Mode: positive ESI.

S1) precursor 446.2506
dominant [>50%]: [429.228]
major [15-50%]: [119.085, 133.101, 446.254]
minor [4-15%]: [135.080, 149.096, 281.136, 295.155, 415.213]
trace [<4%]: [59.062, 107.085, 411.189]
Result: Low-mass fragments fit 133.101 C10H13+, 119.085 C9H11+. RT 0.8 min.

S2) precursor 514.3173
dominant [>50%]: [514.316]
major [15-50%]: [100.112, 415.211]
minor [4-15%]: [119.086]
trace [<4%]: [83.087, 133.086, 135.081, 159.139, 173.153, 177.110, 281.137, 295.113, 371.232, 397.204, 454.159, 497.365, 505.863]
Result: Low-mass fragments fit 119.086 C9H11+, 100.112 C6H14N+. Tentative formulas, best first: C30H44NO6+ (71% of fragment height). RT 0.9 min.

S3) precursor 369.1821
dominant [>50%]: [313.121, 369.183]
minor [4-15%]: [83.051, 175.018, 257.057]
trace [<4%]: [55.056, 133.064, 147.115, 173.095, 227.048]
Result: Tentative composition C21H25N2O4+. This scan alone may not settle the call. RT 0.9 min.

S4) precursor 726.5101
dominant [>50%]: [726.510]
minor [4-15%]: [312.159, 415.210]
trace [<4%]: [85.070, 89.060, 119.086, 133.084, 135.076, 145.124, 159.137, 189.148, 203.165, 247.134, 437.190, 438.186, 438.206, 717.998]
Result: Low-mass fragments fit 119.086 C9H11+, 89.060 C4H9O2+. RT 0.9 min.

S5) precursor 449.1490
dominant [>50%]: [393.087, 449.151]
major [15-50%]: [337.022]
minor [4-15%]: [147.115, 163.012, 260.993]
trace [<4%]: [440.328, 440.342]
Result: Tentative composition C19H31O8P2+. This scan alone may not settle the call. RT 1.0 min.
Fragment ions: 449.151 C19H31O8P2+ (precursor); 393.087 C15H23O8P2+; 337.022 C11H15O8P2+; 260.993 C5H11O8P2+
Candidates for C19H30O8P2 [M+H]+, with the chance of each: CC(C)(C)c1ccc(OP2(=O)OCC3(COP(=O)(O)OC3)CO2)c(C(C)(C)C)c1, p=0.32; none of these, p=0.68

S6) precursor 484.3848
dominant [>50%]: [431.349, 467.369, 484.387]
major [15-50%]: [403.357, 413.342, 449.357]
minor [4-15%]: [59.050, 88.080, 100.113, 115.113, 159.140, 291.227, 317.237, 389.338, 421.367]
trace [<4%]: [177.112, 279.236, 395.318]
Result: Low-mass fragments fit 115.113 C7H15O+, 100.113 C6H14N+. RT 1.0 min.

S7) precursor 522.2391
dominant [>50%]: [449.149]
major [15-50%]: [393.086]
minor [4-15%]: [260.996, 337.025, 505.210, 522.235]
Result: Unknown. RT 1.0 min.

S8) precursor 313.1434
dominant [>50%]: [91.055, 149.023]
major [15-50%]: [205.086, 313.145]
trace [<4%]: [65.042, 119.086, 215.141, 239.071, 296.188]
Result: Likely Benzyl butyl phthalate, CCCCOC(=O)c1ccccc1C(=O)OCc1ccccc1 or a close isomer (C19H20O4, [M+H]+). Likely class: Benzene and substituted derivatives. RT 1.0 min.
Fragment ions: 313.145 C19H21O4+ (precursor); 205.086 C12H13O3+; 149.023 C8H5O3+; 91.055 C7H7+
Candidates for C19H20O4 [M+H]+, with the chance of each: Benzyl butyl phthalate, CCCCOC(=O)c1ccccc1C(=O)OCc1ccccc1, p=0.45; none of these, p=0.55

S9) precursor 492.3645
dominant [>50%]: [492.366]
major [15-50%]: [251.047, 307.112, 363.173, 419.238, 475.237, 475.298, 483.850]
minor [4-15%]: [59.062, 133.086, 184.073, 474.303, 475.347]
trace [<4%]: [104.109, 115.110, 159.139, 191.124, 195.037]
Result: Low-mass fragments fit 159.139 C9H19O2+. RT 1.0 min.

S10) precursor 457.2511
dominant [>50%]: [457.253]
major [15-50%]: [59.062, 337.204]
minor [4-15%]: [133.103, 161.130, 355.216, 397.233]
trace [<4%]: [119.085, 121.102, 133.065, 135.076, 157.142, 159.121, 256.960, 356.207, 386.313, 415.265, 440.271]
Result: Low-mass fragments fit 121.102 C9H13+, 119.085 C9H11+. RT 1.1 min.

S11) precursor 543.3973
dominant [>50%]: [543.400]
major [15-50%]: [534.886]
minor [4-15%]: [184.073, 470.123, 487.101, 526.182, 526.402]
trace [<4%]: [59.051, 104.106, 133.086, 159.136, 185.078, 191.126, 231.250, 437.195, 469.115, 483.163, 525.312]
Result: Low-mass fragments fit 104.106 C5H14NO+. RT 1.1 min.

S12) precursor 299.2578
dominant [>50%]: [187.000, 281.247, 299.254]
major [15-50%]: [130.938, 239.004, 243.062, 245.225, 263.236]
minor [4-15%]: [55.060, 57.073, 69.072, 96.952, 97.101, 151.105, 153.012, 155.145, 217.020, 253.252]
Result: Losses from the precursor: H2O to 281.247, CH2O2 to 253.252. Low-mass fragments fit 97.101 C7H13+. RT 1.1 min.

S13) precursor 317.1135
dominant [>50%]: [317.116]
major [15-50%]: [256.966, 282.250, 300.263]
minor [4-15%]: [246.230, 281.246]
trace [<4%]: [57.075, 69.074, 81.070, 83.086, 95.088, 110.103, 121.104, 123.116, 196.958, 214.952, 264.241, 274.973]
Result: Low-mass fragments fit 83.086 C6H11+, 81.070 C6H9+. RT 1.2 min.

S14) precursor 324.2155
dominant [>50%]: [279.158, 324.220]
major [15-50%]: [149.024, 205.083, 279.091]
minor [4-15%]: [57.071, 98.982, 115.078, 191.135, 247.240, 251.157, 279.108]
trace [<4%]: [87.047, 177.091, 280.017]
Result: Tentatively Dipentyl phthalate, CCCCCOC(=O)c1ccccc1C(=O)OCCCCC or a related isomer (C18H26O4, [M+NH4]+). This scan alone may not settle the call. RT 1.2 min.
Fragment ions: 324.220 C18H30NO4+ (precursor); 279.158 C16H23O4+; 177.091 C11H13O2+; 149.024 C8H5O3+; 57.071 C4H9+
Candidates, with the chance of each: Dipentyl phthalate, CCCCCOC(=O)c1ccccc1C(=O)OCCCCC as [M+NH4]+, p=0.36; CCCCCC(O)C=CCN(C)CC(O)c1ccc(O)c(O)c1 as [M+H]+, p=0.07; none of these, p=0.57

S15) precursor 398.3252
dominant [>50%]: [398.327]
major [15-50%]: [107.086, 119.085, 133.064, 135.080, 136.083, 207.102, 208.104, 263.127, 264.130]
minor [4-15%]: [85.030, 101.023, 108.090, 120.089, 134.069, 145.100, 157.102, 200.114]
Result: Tentative composition C23H44NO4+. RT 1.2 min.

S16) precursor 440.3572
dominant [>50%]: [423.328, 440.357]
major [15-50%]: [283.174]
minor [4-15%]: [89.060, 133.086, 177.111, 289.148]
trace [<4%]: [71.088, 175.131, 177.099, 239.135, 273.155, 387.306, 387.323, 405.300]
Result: Composition C22H50NO7+; not identified further. This scan alone may not settle the call. RT 1.2 min.

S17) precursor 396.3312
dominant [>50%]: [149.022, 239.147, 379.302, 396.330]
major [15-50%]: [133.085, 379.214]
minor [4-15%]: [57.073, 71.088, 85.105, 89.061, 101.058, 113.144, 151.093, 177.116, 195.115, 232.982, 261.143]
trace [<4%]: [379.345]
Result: Tentative composition C20H46NO6+. The call may need more than this one scan. RT 1.2 min.

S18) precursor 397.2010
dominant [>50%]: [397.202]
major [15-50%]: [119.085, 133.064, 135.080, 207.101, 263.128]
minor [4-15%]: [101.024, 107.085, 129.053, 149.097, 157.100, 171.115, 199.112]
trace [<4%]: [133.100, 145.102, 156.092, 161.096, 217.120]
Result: Tentative composition C24H29O5+. RT 1.2 min.
Fragment ions: 397.202 C24H29O5+ (precursor); 263.128 C15H19O4+; 207.101 C12H15O3+; 199.112 C14H15O+; 161.096 C11H13O+; 149.097 C10H13O+; 145.102 C11H13+; 135.080 C9H11O+; 133.064 C9H9O+; 119.085 C9H11+; 107.085 C8H11+; 101.024 C4H5O3+
Candidates for C24H30O6 [M+H-H2O]+, with the chance of each: Dimethyldibenzylidene sorbitol, Cc1ccc(C2OC3COC(c4ccc(C)c(C)c4)OC3C(C(O)CO)O2)cc1C, p=0.10; Cc1cc(C)cc(C2OC3COC(c4cc(C)cc(C)c4)OC3C(C(O)CO)O2)c1, p=0.03; none of these, p=0.87

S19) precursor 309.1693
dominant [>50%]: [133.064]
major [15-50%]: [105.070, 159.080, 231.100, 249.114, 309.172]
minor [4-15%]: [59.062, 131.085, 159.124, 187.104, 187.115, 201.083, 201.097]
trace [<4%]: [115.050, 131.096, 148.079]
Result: Tentative composition C17H25O5+. This scan alone may not settle the call. RT 1.3 min.
Fragment ions: 309.172 C17H25O5+ (precursor); 249.114 C14H17O4+; 159.080 C11H11O+; 133.064 C9H9O+; 131.085 C10H11+; 105.070 C8H9+

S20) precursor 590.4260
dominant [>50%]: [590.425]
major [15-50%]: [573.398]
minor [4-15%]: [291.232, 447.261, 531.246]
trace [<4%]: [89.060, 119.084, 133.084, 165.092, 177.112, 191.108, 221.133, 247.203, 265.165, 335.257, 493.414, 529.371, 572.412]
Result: Tentatively CCCCCCCCCc1ccc(OCCOCCOCCOCCOCCOCCOCCOCCO)cc1 or a related isomer (C31H56O9, [M+NH4]+). RT 1.5 min.
Fragment ions: 590.425 C31H60NO9+ (precursor); 573.398 C31H57O9+; 529.371 C29H53O8+; 447.261 C22H39O9+; 291.232 C19H31O2+; 165.092 C10H13O2+
Candidates for C31H56O9 [M+NH4]+, with the chance of each: CCCCCCCCCc1ccc(OCCOCCOCCOCCOCCOCCOCCOCCO)cc1, p=0.43; CCCCCCC(C)(C)c1ccc(OCCOCCOCCOCCOCCOCCOCCOCCO)cc1, p=0.11; CCCCC(CCCC)c1ccc(OCCOCCOCCOCCOCCOCCOCCOCCO)cc1, p=0.04; CCC(C)CCC(CC)c1ccc(OCCOCCOCCOCCOCCOCCOCCOCCO)cc1, p=0.04; none of these, p=0.38

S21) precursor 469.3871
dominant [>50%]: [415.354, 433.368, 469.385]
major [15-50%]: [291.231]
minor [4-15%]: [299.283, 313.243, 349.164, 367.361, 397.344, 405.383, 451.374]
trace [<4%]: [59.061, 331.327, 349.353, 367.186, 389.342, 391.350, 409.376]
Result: Losses from the precursor: 2 H2O to 433.368, 3 H2O to 415.354. RT 1.5 min.

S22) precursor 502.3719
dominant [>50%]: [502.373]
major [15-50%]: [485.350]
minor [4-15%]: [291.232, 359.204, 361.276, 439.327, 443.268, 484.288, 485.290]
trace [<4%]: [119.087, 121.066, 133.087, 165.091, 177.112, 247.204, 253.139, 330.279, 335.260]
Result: Tentative composition C27H52NO7+. This scan alone may not settle the call. RT 1.5 min.

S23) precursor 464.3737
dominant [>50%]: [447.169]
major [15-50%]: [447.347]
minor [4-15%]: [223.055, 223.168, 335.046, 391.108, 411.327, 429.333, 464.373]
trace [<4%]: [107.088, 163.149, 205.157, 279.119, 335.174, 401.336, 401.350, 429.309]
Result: Tentative composition C28H50NO4+. This scan alone may not settle the call. Much of the strong signal is not assigned to this ion. RT 1.6 min.

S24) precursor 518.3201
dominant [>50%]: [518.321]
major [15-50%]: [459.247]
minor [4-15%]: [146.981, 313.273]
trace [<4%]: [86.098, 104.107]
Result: Tentatively the lipid LPC 16:0 (C24H50NO7P, [M+Na]+). RT 1.6 min.
Fragment ions: 518.321 C24H50NNaO7P+ (precursor); 459.247 C21H41NaO7P+; 313.273 C19H37O3+; 146.981 C2H5NaO4P+

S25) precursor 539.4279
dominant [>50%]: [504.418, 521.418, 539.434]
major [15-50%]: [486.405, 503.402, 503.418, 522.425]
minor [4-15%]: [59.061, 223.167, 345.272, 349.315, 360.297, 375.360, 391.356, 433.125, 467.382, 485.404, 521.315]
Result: Tentative composition C32H59O6+. This scan alone may not settle the call. RT 1.6 min.
Fragment ions: 539.434 C32H59O6+ (precursor); 521.418 C32H57O5+; 504.418 C32H56O4+•; 486.405 C32H54O3+•; 391.356 C26H47O2+

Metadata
Organism or sample type: Homo sapiens
Time: baseline
Method: positive mode
Clinical group: stopped therapy within 6 months due to arthralgia
Treatment: before aromatase inhibitor therapy
Material: serum
Study: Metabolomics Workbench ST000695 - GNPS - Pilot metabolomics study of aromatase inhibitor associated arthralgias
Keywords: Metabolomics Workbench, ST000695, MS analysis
